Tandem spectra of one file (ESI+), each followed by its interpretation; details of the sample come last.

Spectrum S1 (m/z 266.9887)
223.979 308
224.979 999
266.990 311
Likely inorganic or metal-containing ion. tR 67.4 min.

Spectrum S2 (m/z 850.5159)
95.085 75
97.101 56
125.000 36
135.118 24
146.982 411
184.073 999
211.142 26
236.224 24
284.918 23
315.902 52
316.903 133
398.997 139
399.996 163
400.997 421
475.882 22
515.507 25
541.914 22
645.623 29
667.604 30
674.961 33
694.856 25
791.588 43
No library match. No formula scored well. Low-mass fragments fit 97.101 C7H13+, 95.085 C7H11+. tR 67.5 min.

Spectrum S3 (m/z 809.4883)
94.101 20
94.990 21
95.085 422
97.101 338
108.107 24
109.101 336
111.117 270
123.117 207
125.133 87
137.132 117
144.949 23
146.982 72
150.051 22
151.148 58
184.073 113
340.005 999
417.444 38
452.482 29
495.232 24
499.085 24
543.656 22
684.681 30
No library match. No formula scored well. Low-mass fragments fit 137.132 C10H17+, 125.133 C9H17+, 123.117 C9H15+, 111.117 C8H15+, 109.101 C8H13+, 97.101 C7H13+, 95.085 C7H11+. tR 67.4 min.

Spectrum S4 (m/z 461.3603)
97.100 46 C7H13+
109.102 48 C8H13+
123.116 43 C9H15+
149.023 999 C8H5O3+
167.033 56 C8H7O4+
179.027 58
206.811 29
207.963 49
222.978 46
255.121 102
275.718 40
283.736 35
289.693 36
293.757 37
359.268 31
387.215 46
401.251 109
Ion formula probably C29H49O4+. tR 68.6 min.
Structure candidates for C29H48O4 [M+H]+, most likely first: 1-O-decyl 2-O-undecyl benzene-1,2-dicarboxylate, CCCCCCCCCCCOC(=O)c1ccccc1C(=O)OCCCCCCCCCC 0.06; 2-henicosoxycarbonylbenzoic acid, CCCCCCCCCCCCCCCCCCCCCOC(=O)c1ccccc1C(=O)O 0.05; something else 0.89

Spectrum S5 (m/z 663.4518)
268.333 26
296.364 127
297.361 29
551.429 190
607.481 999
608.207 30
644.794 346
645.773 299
Ion formula C42H64O4P+; adduct and structure open. A better scan would help confirm this. Some main peaks are unassigned, so the spectrum may be mixed. tR 67.0 min.

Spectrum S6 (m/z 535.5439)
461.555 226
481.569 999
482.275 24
Likely inorganic or metal-containing ion. tR 67.5 min.

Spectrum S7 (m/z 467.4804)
95.085 408 C7H11+
97.065 209 C6H9O+
97.101 522 C7H13+
103.075 605 C5H11O2+
107.086 203 C8H11+
109.101 336 C8H13+
117.091 304 C6H13O2+
121.101 279 C9H13+
125.096 363 C8H13O+
135.117 426 C10H15+
139.112 387 C9H15O+
149.133 410 C11H17+
153.128 331 C10H17O+
163.148 344 C12H19+
167.143 261 C11H19O+
177.164 206 C13H21+
187.169 216 C11H23O2+
201.185 216 C12H25O2+
229.217 216 C14H29O2+
243.232 221 C15H31O2+
285.279 204 C18H37O2+
467.483 999 precursor
Likely formula C31H62O2 ([M+H]+, ion C31H63O2+). tR 66.9 min.
Structure candidates for C31H62O2 [M+H]+, most likely first: Methyl triacontanoate, CCCCCCCCCCCCCCCCCCCCCCCCCCCCCC(=O)OC 0.12; something else 0.88

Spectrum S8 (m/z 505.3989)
95.085 710 C7H11+
97.101 518 C7H13+
109.101 999 C8H13+
111.117 216 C8H15+
119.087 180
121.102 393 C9H13+
123.117 409 C9H15+
135.117 329 C10H15+
137.132 289 C10H17+
149.133 261 C11H17+
163.148 221 C12H19+
165.165 218 C12H21+
191.179 216 C14H23+
217.066 149
219.213 155
256.205 149 C18H26N+
304.850 156
308.728 155
322.842 151
384.231 161
401.220 149
479.839 161
Ion formula probably C30H53N2O4+. A better scan would help confirm this. tR 67.3 min.

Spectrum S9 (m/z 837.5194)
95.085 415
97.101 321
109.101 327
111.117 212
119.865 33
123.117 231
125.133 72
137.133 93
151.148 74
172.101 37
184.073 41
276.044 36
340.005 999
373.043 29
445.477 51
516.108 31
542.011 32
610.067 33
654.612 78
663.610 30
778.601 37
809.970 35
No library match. No formula scored well. Low-mass fragments fit 151.148 C11H19+, 137.133 C10H17+, 125.133 C9H17+, 123.117 C9H15+, 111.117 C8H15+, 109.101 C8H13+, 97.101 C7H13+, 95.085 C7H11+. tR 68.6 min.

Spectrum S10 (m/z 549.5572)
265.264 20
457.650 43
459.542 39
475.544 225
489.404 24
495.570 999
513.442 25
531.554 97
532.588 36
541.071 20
Ion formula probably C37H73O2+. A better scan would help confirm this. tR 68.3 min.

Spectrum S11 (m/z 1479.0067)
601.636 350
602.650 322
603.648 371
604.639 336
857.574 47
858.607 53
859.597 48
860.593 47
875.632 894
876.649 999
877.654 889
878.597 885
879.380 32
Ion formula probably C81H148NaO17P2+. The selected precursor is its M+1 isotope peak. tR 66.8 min.

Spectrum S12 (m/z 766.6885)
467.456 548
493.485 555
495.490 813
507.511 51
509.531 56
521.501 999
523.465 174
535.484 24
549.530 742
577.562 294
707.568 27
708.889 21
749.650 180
Ion formula C47H92NO6+; adduct and structure open. A better scan would help confirm this. tR 68.7 min.

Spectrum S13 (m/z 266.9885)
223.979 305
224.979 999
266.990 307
Likely inorganic or metal-containing ion. tR 68.4 min.

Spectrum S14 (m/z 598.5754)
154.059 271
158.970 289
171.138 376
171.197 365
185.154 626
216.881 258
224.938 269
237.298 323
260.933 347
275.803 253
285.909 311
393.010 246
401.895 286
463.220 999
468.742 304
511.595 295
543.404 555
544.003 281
Ion formula probably C37H76NO4+. A better scan would help confirm this. tR 67.7 min.

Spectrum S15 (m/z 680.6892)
95.085 102 C7H11+
97.101 47 C7H13+
109.101 78 C8H13+
123.117 37
254.285 44 C17H36N+
266.285 317 C18H36N+
282.316 34
284.295 539 C18H38NO+
294.316 280 C20H40N+
296.331 35
302.306 28
312.326 445 C20H42NO+
352.394 196 C24H50N+
353.397 108
356.388 58 C23H50NO+
366.373 88 C24H48NO+
367.377 110
368.389 416 C24H50NO+
396.420 398 C26H54NO+
644.669 136 C44H86NO+ (2 H2O lost)
661.705 123
662.680 999 C44H88NO2+ (H2O lost)
Likely the lipid Cer 44:0;O2 (C44H89NO3, [M+H]+). tR 67.6 min.

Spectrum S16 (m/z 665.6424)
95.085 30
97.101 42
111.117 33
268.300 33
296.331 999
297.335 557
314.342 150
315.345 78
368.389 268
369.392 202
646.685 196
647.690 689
Ion formula probably C43H85O4+. A better scan would help confirm this. Some main peaks are unassigned, so the spectrum may be mixed. tR 68.2 min.

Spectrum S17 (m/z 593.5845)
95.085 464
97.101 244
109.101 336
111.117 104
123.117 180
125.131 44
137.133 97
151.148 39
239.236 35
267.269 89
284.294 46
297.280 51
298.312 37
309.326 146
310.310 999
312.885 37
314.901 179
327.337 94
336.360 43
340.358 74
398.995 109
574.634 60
Ion formula probably C39H77O3+. A better scan would help confirm this. tR 67.1 min.

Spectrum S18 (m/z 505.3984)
95.085 999 C7H11+
97.071 190
97.101 549 C7H13+
109.101 803 C8H13+
110.105 208
111.118 383 C8H15+
121.101 359 C9H13+
123.117 736 C9H15+
137.133 467 C10H17+
137.999 290
150.865 247
151.149 298 C11H19+
162.818 230
166.152 200
179.026 283
199.094 251
217.025 200
245.121 256
351.885 219
399.904 208
456.476 232
503.683 245
Ion formula probably C30H53N2O4+. A better scan would help confirm this. tR 68.5 min.

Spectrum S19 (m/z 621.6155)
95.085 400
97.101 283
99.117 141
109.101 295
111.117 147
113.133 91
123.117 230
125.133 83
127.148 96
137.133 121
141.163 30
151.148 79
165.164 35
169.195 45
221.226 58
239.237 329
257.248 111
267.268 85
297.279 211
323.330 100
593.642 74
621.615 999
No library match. Tentative formulas, best first: C41H81O3+ 0.80. Top candidate: [M+H]+ of C41H80O3. If C41H81O3+: peaks explained: 323.330 C22H43O+, 297.279 C19H37O2+, 267.268 C18H35O+, 257.248 C16H33O2+, 239.237 C16H31O+, 221.226 C16H29+, 169.195 C12H25+, 165.164 C12H21+, 151.148 C11H19+, 141.163 C10H21+, 137.133 C10H17+, 127.148 C9H19+, 125.133 C9H17+, 123.117 C9H15+, 113.133 C8H17+, 111.117 C8H15+, 109.101 C8H13+, 99.117 C7H15+, 97.101 C7H13+, 95.085 C7H11+. tR 68.3 min.

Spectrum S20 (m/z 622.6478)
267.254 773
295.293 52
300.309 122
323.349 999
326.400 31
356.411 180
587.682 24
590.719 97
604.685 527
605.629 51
Ion formula probably C41H84NO2+. A better scan would help confirm this. Some main peaks are unassigned, so the spectrum may be mixed. tR 67.4 min.

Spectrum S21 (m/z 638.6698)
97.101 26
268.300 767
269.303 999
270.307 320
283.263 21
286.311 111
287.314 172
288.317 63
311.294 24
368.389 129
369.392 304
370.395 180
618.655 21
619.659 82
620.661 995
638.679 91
Ion formula probably C42H86NO2+. The selected precursor is its M+2 isotope peak. tR 67.2 min.

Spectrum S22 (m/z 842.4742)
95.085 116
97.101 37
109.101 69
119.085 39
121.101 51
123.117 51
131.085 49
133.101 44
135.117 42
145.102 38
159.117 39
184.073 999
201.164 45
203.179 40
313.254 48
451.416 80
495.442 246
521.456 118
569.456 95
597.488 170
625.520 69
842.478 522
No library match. No formula scored well. Low-mass fragments fit 123.117 C9H15+, 121.101 C9H13+, 109.101 C8H13+, 95.085 C7H11+. tR 68.7 min.

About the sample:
Source: Homo sapiens
Mass spectrometer: LTQ Orbitrap Velos
Preparation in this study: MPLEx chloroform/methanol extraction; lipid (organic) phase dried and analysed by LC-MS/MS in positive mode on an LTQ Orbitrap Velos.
Treatment: MERS-CoV expressing RFP infection
Method: lipidomics, positive mode
Material: Calu-3 2B4 cells
Time: 24 hours
Title: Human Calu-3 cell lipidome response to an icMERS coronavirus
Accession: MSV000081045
